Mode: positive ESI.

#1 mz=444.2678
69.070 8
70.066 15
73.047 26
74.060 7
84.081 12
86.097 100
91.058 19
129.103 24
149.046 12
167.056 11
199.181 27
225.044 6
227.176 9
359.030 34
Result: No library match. Formula: undetermined. By mass alone: 149.046 C5H9O5+, 129.103 C6H13N2O+, 86.097 C5H12N+, 84.081 C5H10N+, 74.060 C3H8NO+, 70.066 C4H8N+, 69.070 C5H9+. Commonly read as 86.097 (leucine or isoleucine immonium), 70.066 (proline immonium), though other structures fit. The spectrum may be mixed. Observed at 7.2 min. Collision energy 35.

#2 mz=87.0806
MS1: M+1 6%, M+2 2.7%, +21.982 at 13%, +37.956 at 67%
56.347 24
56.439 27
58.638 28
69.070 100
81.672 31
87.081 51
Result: Ion formula C5H11O+; adduct and structure open. This scan alone may not settle the call. Observed at 7.3 min. Collision energy 35.

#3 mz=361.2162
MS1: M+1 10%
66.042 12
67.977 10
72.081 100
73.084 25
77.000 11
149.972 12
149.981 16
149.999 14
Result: Ion formula C16H30N3O6+; adduct and structure open. The selected precursor is its M+1 isotope peak. Observed at 7.3 min. Collision energy 35.

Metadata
Sample origin: Vibrio cholerae
Acquired on: Thermo Fusion Orbitrap
Study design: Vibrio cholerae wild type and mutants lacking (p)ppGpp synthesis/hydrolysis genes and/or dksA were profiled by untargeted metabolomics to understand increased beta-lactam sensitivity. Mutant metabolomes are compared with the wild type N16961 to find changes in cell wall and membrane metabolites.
Method: rp pos
Strain: N16961 background
Material: bacterial cells
Sample: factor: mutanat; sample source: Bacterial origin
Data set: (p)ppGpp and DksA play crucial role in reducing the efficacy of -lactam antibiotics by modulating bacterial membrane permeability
